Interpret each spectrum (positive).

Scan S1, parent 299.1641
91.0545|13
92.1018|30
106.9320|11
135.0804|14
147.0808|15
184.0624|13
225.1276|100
Likely formula C19H22O3 ([M+H]+, ion C19H23O3+). The spectrum may be mixed. Eluted at 240 s. Energy setting: 30.
Annotated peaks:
- 91.0545: C7H7+
- 135.0804: C9H11O+
- 147.0808: C10H11O+
- 225.1276: C16H17O+

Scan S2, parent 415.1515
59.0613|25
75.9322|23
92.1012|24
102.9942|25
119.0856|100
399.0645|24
[M+K]+ of C21H28O6, probably Bisphenol A bis(2,3-dihydroxypropyl) ether, CC(C)(c1ccc(OCC(O)CO)cc1)c1ccc(OCC(O)CO)cc1. Likely class: Benzene and substituted derivatives. This ion alone may not settle the call. The spectrum may be mixed. Eluted at 240 s. Energy setting: 30.
Annotated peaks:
- 102.9942: C5H4K+
- 119.0856: C9H11+

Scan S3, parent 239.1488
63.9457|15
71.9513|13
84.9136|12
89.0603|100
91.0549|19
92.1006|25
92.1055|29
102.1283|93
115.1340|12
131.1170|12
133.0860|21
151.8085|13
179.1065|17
Tentatively pentaethylene glycol, OCCOCCOCCOCCOCCO or a related isomer (C10H22O6, [M+H]+). The spectrum may be mixed. Eluted at 240 s. Energy setting: 30.

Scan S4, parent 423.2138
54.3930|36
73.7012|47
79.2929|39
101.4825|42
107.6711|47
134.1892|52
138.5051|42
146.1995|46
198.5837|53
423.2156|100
The ion is C24H32NaO5+. This ion alone may not settle the call. Some main peaks are unassigned, so the spectrum may be mixed. The spectrum may be mixed. Eluted at 240 s. Energy setting: 30.

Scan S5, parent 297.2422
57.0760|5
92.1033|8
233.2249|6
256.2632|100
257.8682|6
Tentative composition C18H33O3+. Some main peaks are unassigned, so the spectrum may be mixed. The spectrum may be mixed. Eluted at 243 s. Energy setting: 30.

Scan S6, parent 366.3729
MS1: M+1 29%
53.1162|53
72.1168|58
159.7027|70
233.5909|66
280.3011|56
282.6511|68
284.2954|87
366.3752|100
Tentative composition C24H48NO+. This scan alone may not settle the call. Some main peaks are unassigned, so the spectrum may be mixed. Eluted at 243 s. Energy setting: 30.

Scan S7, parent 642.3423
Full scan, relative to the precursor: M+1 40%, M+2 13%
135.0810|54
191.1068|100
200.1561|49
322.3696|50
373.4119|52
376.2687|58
Tentatively CC(C)(c1ccc(OCC(O)COc2ccc(C(C)(C)c3ccc(OCC4CO4)cc3)cc2)cc1)c1ccc(OCC2CO2)cc1 (C39H44O7, [M+NH4]+). Eluted at 244 s. Energy setting: 30.
Annotated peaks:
- 135.0810: C9H11O+
- 191.1068: C12H15O2+
- 200.1561: C15H20+•
Chance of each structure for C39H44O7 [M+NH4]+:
- 57% CC(C)(c1ccc(OCC(O)COc2ccc(C(C)(C)c3ccc(OCC4CO4)cc3)cc2)cc1)c1ccc(OCC2CO2)cc1
- 43% something else

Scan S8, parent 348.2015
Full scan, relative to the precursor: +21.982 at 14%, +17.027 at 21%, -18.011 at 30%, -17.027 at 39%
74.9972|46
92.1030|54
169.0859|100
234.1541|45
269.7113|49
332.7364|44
Tentative composition C16H30NO7+. This scan alone may not settle the call. Some main peaks are unassigned, so the spectrum may be mixed. Eluted at 244 s. Energy setting: 30.

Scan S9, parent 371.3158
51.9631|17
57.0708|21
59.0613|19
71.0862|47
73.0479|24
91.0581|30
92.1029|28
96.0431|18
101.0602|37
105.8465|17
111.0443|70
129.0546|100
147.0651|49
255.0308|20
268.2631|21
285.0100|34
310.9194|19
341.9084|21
The ion is C22H43O4+. This scan alone may not settle the call. The spectrum may be mixed. Eluted at 245 s. Energy setting: 30.
Annotated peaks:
- 57.0708: C4H9+
- 71.0862: C5H11+
- 101.0602: C5H9O2+
- 111.0443: C6H7O2+
- 129.0546: C6H9O3+
- 147.0651: C6H11O4+

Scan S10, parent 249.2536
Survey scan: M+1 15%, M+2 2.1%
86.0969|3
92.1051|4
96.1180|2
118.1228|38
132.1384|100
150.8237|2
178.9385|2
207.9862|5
No annotation. Eluted at 245 s. Energy setting: 30.

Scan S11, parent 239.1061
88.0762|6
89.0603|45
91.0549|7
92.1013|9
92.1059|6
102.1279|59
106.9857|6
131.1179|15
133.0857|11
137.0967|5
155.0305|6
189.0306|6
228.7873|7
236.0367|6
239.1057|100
Tentative composition C8H19N2O4S+. The call may need more than this one scan. The spectrum may be mixed. Eluted at 246 s. Energy setting: 30.
Annotated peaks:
- 88.0762: C4H10NO+
- 89.0603: C4H9O2+
- 91.0549: C7H7+
- 102.1279: C6H16N+
- 131.1179: C6H15N2O+
- 133.0857: C6H13O3+
- 239.1057: precursor
Chance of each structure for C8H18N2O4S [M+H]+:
- 35% 4-(2-Hydroxyethyl)-1-piperazineethanesulfonic acid, O=S(=O)(O)CCN1CCN(CCO)CC1
- 65% something else

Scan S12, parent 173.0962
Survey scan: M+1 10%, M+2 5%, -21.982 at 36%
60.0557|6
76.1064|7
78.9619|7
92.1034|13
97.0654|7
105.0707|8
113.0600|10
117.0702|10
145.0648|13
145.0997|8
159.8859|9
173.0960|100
Tentative composition C12H13O+. Possibly formed in the source. Eluted at 246 s. Energy setting: 30.

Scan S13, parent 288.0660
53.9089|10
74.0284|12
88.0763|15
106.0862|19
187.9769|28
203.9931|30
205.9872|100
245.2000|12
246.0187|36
Neutral losses: C3H6 to 246.0187. The spectrum may be mixed. Eluted at 247 s. Energy setting: 30.

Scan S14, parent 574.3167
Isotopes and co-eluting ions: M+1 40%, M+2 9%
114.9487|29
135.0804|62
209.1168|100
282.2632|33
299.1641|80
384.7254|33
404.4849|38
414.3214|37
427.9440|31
Tentative composition C35H44NO6+. This scan alone may not settle the call. Eluted at 251 s. Energy setting: 30.

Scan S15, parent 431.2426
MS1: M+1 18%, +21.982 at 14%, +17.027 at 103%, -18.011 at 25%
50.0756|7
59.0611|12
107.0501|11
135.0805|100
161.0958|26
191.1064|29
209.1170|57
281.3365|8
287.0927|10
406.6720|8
Likely formula C25H34O6 ([M+H]+, ion C25H35O6+). Likely class: Benzene and substituted derivatives. Eluted at 251 s. Energy setting: 30.
Annotated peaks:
- 107.0501: C7H7O+
- 135.0805: C9H11O+
- 161.0958: C11H13O+
- 191.1064: C12H15O2+
- 209.1170: C12H17O3+
- 287.0927: C16H15O5+

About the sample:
Species: Homo sapiens
Acquired on: Thermo Q Exactive Orbitrap
Sample metadata: material: cultured CD34+-derived reticulocytes; method: lipidomics, positive mode; extract: MeOH:MeCN:H2O (5:3:2)
Project: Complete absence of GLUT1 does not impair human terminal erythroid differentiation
